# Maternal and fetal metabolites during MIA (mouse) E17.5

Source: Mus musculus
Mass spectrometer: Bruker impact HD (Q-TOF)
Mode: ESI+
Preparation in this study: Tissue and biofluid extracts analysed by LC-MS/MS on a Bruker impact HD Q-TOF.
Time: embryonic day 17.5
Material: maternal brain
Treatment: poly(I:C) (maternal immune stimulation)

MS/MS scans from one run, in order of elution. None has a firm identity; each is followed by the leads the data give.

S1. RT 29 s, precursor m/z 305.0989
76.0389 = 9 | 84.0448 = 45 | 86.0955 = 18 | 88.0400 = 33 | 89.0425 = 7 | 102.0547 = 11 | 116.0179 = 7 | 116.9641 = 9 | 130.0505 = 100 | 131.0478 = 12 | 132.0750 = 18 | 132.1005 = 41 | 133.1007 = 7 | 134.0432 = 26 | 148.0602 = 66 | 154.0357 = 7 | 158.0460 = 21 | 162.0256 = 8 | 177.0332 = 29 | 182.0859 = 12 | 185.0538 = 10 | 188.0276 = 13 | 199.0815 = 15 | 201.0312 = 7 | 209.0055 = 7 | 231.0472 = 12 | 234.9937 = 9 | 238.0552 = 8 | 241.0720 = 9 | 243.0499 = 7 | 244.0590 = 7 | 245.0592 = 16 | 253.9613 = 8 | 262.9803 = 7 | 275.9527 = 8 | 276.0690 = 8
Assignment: Tentatively spaglumic acid, CC(=O)NC(CC(=O)O)C(=O)NC(CCC(=O)O)C(=O)O or a related isomer (C11H16N2O8, [M+H]+). Confidence 0.68.
Annotated peaks: 243.0499 C10H11O7+ | 238.0552 C7H12NO8+ | 209.0055 C4H5N2O8+ | 154.0357 C3H8NO6+ | 148.0602 C5H10NO4+ | 133.1007 C10H13+ | 130.0505 C5H8NO3+ | 102.0547 C4H8NO2+ | 88.0400 C3H6NO2+ | 86.0955 C5H12N+ | 84.0448 C4H6NO+ | 76.0389 C2H6NO2+
Possible structures for C11H16N2O8 [M+H]+ (probability): spaglumic acid, CC(=O)NC(CC(=O)O)C(=O)NC(CCC(=O)O)C(=O)O: 21% | CC(=O)NC(CC(=O)NC(CCC(=O)O)C(=O)O)C(=O)O: 13% | CC(=O)OC(=O)C(N)CCC(=O)OC(=O)C(N)CC(=O)O: 4% | something else: 62%

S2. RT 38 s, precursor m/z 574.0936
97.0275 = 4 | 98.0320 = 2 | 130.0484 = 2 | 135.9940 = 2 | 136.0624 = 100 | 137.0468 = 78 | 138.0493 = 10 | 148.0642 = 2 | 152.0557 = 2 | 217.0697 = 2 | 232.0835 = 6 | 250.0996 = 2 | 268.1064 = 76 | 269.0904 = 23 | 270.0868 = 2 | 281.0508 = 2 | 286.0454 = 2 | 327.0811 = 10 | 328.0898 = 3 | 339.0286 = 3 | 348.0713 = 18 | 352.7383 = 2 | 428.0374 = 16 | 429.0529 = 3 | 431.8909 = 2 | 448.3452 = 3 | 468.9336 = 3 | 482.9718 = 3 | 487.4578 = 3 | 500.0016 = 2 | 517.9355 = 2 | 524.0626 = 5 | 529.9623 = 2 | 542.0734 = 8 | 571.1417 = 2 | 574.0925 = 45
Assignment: Likely formula C16H25N5O14P2 ([M+H]+, ion C16H26N5O14P2+). Class: Purine nucleotides. Confidence 0.88.
Annotated peaks: 574.0925 C16H26N5O14P2+ precursor | 428.0374 C10H16N5O10P2+ | 97.0275 C5H5O2+
Possible structures for C16H25N5O14P2 [M+H]+ (probability): Nc1ncnc2c1ncn2C1OC(COP(=O)(O)OP(=O)(O)C2OC(CO)C(O)C(O)C2O)C(O)C1O: 30% | CC1OC(OP(=O)(O)OP(=O)(O)OCC2OC(n3cnc4c(N)ncnc43)C(O)C2O)C(O)C(O)C1O: 8% | COC1OC(COP(=O)(O)OP(=O)(O)OCC2OC(n3cnc4c(N)ncnc43)C(O)C2O)C(O)C1O: 8% | CC(OP(=O)(OCC1OC(n2cnc3c(N)ncnc32)C(O)C1O)OP(=O)(O)O)C(O)C(O)C(O)C=O: 7% | something else: 47%

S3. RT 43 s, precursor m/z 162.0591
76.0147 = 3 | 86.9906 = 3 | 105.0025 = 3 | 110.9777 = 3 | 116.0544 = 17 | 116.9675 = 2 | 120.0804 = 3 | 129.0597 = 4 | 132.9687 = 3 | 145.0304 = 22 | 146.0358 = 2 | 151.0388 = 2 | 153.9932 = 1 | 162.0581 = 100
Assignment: The ion is C6H12NO2S+. A better scan would help confirm this.

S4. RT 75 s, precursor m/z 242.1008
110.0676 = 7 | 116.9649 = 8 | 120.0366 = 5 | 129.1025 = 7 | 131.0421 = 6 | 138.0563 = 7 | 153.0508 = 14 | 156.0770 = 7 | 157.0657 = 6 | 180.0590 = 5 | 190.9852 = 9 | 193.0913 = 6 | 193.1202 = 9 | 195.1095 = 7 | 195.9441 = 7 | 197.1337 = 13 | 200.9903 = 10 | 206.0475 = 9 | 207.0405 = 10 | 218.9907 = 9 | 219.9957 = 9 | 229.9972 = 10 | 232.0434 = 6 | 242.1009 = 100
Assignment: Ion formula probably C9H17NNaO5+. This ion alone may not settle the call.

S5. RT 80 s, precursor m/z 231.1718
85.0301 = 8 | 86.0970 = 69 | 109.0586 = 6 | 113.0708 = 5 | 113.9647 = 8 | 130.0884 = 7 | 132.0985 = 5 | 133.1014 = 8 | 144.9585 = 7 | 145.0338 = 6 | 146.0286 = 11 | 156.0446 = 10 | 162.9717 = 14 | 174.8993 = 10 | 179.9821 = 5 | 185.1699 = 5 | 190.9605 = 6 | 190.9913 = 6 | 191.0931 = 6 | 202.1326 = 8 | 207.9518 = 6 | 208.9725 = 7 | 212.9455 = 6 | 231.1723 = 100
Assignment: Formula candidates: C11H23N2O3+ 0.16. Small ions: 113.0708 C5H9N2O+, 86.0970 C5H12N+. Often a marker: 86.0970 (leucine or isoleucine immonium); isomers are possible.

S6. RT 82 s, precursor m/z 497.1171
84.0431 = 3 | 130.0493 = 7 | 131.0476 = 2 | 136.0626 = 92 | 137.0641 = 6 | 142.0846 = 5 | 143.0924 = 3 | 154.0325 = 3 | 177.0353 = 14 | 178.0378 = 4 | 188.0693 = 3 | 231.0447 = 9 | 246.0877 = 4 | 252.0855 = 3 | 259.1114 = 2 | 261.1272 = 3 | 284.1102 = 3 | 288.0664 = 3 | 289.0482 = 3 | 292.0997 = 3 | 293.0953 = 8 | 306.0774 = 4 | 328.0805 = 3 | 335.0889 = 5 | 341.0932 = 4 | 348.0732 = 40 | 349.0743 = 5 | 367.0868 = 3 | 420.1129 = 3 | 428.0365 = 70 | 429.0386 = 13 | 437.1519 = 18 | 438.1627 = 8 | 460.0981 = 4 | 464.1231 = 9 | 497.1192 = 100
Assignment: Ion formula probably C18H22N6O9P+. A better scan would help confirm this. Confidence 0.72.
Annotated peaks: 497.1192 C18H22N6O9P+ precursor | 130.0493 C5H8NO3+
Possible structures for C18H21N6O9P [M+H]+ (probability): 2-Amino-3-hydroxy-4-methylbenzoyl-AMP, Cc1ccc(C(=O)OP(=O)(O)OCC2OC(n3cnc4c(N)ncnc43)C(O)C2O)c(N)c1O: 27% | Cc1ncc(COP(=O)(O)OC2C(CO)OC(n3cnc4c(N)ncnc43)C2O)c(C=O)c1O: 4% | something else: 69%

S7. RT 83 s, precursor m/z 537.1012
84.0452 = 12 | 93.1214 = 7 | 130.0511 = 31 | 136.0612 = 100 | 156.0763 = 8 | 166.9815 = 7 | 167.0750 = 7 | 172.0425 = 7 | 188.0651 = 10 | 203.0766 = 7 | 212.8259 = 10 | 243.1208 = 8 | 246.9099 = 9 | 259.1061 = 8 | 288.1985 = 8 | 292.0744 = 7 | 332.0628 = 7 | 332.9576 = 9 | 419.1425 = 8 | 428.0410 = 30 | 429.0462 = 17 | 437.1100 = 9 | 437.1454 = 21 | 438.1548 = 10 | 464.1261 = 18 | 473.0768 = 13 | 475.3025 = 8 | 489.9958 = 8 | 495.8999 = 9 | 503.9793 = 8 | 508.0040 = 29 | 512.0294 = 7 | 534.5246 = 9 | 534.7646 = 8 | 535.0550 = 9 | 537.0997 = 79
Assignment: Small ions: 156.0763 C6H10N3O2+, 84.0452 C4H6NO+.

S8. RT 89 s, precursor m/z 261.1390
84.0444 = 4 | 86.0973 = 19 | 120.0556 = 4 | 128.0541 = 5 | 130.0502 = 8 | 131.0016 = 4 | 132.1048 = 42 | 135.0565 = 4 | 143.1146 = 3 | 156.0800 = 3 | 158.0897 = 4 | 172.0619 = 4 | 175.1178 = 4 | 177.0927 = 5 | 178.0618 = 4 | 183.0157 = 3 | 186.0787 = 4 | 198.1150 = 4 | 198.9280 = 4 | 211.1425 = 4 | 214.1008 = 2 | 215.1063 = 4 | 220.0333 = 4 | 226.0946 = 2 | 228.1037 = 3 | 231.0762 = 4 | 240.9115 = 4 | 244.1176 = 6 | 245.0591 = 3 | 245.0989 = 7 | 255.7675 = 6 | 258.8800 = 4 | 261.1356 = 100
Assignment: Small ions: 86.0973 C5H12N+, 84.0444 C4H6NO+. Often a marker: 86.0973 (leucine or isoleucine immonium); isomers are possible.

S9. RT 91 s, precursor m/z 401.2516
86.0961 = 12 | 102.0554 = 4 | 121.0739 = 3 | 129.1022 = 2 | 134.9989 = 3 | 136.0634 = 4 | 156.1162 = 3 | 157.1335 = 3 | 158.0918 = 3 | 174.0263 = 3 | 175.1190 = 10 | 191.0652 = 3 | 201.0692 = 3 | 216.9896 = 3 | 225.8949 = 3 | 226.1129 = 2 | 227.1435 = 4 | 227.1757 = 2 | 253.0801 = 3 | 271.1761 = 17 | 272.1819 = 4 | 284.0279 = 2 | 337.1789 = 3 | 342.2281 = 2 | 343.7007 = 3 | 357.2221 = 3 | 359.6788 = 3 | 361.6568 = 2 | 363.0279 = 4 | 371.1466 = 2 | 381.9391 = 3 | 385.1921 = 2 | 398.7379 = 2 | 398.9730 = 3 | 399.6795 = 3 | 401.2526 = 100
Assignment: Small ions: 102.0554 C4H8NO2+, 86.0961 C5H12N+. Often a marker: 86.0961 (leucine or isoleucine immonium); isomers are possible.

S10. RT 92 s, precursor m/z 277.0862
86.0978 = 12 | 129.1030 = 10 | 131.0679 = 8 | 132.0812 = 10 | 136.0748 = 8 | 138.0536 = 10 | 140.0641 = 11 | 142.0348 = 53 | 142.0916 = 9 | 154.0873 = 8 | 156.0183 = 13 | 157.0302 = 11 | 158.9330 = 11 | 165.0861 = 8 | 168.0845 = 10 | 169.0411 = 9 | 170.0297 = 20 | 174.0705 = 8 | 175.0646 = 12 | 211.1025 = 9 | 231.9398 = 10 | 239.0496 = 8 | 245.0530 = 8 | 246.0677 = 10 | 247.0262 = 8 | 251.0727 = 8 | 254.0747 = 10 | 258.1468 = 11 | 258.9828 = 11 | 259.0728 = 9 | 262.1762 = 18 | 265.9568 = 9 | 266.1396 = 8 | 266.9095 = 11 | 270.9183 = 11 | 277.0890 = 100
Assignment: Small ions: 154.0873 C8H12NO2+, 132.0812 C9H10N+, 129.1030 C6H13N2O+.

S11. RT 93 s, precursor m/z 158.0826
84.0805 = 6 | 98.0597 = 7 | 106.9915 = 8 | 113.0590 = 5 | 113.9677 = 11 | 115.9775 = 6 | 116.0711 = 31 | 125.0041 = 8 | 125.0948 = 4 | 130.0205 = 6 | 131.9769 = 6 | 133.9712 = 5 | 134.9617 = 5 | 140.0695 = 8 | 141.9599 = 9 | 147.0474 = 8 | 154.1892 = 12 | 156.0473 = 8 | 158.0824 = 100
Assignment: The ion is C7H12NO3+. A better scan would help confirm this.

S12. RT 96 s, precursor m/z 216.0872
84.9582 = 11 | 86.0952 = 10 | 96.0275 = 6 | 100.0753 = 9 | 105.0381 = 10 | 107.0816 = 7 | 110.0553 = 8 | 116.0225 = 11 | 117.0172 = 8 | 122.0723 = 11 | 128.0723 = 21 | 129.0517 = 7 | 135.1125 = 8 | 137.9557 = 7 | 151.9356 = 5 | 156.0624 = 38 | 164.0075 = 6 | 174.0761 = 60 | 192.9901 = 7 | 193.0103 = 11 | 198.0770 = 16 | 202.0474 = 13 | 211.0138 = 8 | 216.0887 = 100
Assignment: Precursor loses H2O to 198.0770, C2H2O to 174.0761.

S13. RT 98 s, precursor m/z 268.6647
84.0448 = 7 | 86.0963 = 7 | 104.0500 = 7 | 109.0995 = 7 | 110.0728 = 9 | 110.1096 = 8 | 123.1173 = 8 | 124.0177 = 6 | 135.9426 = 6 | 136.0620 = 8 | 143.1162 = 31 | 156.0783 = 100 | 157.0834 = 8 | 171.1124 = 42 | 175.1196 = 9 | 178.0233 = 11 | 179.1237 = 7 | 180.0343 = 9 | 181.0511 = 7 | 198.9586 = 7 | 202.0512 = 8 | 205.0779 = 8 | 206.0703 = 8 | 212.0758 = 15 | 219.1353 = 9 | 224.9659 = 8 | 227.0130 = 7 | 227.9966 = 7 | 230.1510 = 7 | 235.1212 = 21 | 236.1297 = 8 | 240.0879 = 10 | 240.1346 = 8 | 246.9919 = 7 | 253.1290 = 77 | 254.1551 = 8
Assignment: No confident match or formula.

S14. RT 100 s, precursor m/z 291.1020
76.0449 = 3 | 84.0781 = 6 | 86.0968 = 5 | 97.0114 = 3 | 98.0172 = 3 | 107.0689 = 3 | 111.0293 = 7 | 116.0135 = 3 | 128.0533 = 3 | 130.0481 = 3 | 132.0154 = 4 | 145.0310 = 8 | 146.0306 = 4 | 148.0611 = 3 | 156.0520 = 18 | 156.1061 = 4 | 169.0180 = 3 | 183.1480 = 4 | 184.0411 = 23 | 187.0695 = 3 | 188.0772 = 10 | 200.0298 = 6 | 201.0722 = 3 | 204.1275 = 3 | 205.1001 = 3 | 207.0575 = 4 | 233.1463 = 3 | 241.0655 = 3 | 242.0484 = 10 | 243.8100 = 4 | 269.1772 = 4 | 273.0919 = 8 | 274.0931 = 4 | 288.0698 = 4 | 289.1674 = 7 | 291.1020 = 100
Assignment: Formula candidates: C11H19N2O5S+ 0.17. Precursor loses H2O to 273.0919, C3H2O3 to 205.1001. Small ions: 86.0968 C5H12N+. Often a marker: 86.0968 (leucine or isoleucine immonium); isomers are possible.

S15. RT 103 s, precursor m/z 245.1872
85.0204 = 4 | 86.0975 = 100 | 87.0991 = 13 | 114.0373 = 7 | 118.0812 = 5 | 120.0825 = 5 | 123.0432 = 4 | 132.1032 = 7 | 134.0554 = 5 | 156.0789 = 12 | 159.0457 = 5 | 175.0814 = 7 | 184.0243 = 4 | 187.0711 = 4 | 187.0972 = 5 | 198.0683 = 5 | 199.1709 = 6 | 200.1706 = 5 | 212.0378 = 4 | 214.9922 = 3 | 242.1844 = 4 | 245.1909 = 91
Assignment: Formula candidates: C12H25N2O3+ 0.09. Small ions: 86.0975 C5H12N+. Often a marker: 86.0975 (leucine or isoleucine immonium); isomers are possible.

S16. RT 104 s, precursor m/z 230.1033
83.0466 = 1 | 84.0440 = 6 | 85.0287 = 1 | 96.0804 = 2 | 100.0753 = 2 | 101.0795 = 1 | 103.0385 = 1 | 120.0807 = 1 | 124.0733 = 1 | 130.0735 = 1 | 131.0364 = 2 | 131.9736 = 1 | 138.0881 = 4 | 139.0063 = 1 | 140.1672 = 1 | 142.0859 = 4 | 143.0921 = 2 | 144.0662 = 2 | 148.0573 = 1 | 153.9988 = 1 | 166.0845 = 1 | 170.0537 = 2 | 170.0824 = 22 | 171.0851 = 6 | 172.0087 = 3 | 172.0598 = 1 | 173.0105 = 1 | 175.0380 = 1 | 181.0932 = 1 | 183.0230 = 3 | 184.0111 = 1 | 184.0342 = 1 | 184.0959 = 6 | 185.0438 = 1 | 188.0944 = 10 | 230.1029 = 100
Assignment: Ion formula probably C10H16NO5+. A better scan would help confirm this. Confidence 0.86.
Annotated peaks: 230.1029 C10H16NO5+ precursor | 185.0438 C8H9O5+ | 184.0959 C9H14NO3+ | 172.0598 C7H10NO4+ | 170.0824 C8H12NO3+ | 144.0662 C6H10NO3+ | 142.0859 C7H12NO2+ | 103.0385 C4H7O3+ | 100.0753 C5H10NO+ | 96.0804 C6H10N+ | 85.0287 C4H5O2+ | 84.0440 C4H6NO+
